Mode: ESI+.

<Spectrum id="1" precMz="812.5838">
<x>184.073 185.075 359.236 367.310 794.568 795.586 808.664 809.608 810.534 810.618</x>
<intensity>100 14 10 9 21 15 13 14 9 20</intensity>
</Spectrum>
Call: Ion C45H83NO9P+, likely [M+H]+ of C45H82NO9P; structure open. (p = 0.75). RT = 10.3 min.
Peaks: m/z 794.568 C45H81NO8P+ loss of H2O

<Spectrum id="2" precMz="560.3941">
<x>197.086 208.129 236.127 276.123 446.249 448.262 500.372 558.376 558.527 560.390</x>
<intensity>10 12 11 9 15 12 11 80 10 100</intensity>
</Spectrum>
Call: Ion formula probably C31H55NNaO6+. A better scan would help confirm this. RT = 10.3 min

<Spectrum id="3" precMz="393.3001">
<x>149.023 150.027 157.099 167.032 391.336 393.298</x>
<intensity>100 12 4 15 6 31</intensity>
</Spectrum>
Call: Ion C22H42NaO4+, likely [M+Na]+ of C22H42O4; structure open. RT = 10.4 min

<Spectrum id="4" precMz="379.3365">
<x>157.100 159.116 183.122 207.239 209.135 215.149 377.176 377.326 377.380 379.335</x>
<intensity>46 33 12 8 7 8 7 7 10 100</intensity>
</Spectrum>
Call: The ion is C28H43+. This ion alone may not settle the call. RT = 10.4 min

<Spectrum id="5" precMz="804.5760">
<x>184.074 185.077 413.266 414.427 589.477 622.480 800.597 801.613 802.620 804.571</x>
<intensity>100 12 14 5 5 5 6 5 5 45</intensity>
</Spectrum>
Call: Ion formula probably C43H83NO10P+. This spectrum alone may not be enough to confirm it. (p = 0.52). RT = 10.5 min.
Peaks: m/z 804.571 C43H83NO10P+ (precursor); m/z 589.477 C37H65O5+

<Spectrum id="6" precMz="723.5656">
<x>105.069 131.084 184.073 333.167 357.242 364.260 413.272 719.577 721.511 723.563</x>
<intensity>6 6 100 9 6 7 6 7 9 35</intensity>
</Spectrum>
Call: A weak lead: PC 30:0, C38H76NO8P, [M+NH4]+. (p = 0.58). RT = 10.6 min.
Peaks: m/z 723.563 C38H80N2O8P+ (precursor); m/z 131.084 C10H11+; m/z 105.069 C8H9+

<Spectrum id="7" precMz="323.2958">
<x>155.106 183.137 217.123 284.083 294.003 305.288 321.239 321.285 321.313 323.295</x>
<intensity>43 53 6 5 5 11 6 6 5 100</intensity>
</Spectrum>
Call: Ion C21H39O2+, likely [M+H]+ of C21H38O2; structure open. A better scan would help confirm this. (p = 0.72). RT = 10.6 min.
Peaks: m/z 323.295 C21H39O2+ (precursor); m/z 305.288 C21H37O+ loss of H2O; m/z 183.137 C11H19O2+; m/z 155.106 C9H15O2+
Structure candidates for C21H38O2 [M+H]+, most likely first: 0.08 3-Hexadecyl-5-methylfuran-2(5H)-one, CCCCCCCCCCCCCCCCC1=CC(C)OC1=O; 0.06 decyl undec-10-ynoate, C#CCCCCCCCCC(=O)OCCCCCCCCCC; 0.86 other

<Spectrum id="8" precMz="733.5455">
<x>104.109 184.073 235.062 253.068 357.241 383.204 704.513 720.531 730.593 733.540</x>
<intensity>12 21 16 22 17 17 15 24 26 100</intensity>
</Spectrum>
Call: Ion formula probably C39H78N2O8P+. This ion alone may not settle the call. (p = 0.56). RT = 10.6 min

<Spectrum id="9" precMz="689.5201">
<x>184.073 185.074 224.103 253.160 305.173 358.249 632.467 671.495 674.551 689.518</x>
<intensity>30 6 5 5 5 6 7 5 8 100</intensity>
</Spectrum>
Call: Ion formula probably C37H74N2O7P+. (p = 0.53). RT = 10.7 min.
Peaks: m/z 689.518 C37H74N2O7P+ (precursor); m/z 632.467 C34H67NO7P+ loss of C3H7N; m/z 253.160 C18H21O+; m/z 224.103 C8H19NO4P+

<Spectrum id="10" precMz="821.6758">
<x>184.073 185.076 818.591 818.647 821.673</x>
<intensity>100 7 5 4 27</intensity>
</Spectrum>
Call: Ion formula probably C45H94N2O8P+. (p = 0.62). RT = 10.7 min

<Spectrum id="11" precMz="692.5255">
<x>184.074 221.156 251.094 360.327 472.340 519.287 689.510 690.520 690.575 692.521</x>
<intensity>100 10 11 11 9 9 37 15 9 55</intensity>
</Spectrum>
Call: Ion C37H75NO8P+, likely [M+H]+ of C37H74NO8P; structure open. (p = 0.79). RT = 10.7 min.
Peaks: m/z 692.521 C37H75NO8P+ (precursor); m/z 472.340 C22H51NO7P+; m/z 360.327 C24H42NO+; m/z 221.156 C14H21O2+

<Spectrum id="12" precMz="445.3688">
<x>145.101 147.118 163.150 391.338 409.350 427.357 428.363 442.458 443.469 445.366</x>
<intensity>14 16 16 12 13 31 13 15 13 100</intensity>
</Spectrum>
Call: Ion formula probably C29H49O3+. (p = 0.87). RT = 10.7 min.
Peaks: m/z 445.366 C29H49O3+ (precursor); m/z 427.357 C29H47O2+ loss of H2O; m/z 409.350 C29H45O+ loss of 2 H2O; m/z 391.338 C29H43+ loss of 3 H2O; m/z 163.150 C12H19+; m/z 147.118 C11H15+; m/z 145.101 C11H13+

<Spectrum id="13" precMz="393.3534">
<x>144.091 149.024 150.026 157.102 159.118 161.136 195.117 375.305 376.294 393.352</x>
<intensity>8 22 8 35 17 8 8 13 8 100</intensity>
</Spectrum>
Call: Ion formula probably C29H45+. This ion alone may not settle the call. RT = 10.7 min

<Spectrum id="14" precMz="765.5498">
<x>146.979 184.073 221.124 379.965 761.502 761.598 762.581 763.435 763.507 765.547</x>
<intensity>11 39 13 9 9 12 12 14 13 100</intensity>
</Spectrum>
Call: A weak lead: SM 38:6;O3, C43H78N2O7P, [M]+. RT = 10.7 min

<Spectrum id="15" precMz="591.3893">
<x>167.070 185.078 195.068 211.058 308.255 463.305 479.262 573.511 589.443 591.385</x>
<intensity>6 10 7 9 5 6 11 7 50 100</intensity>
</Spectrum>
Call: Ion formula probably C32H56NaO8+. A better scan would help confirm this. RT = 10.7 min

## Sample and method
Species: Cyanobacteria
MS platform: maXis
Preparation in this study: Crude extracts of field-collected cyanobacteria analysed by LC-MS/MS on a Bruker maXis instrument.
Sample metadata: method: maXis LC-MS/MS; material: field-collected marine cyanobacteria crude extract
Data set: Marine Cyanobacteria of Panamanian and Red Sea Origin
Tags: cyanobacteria
Repository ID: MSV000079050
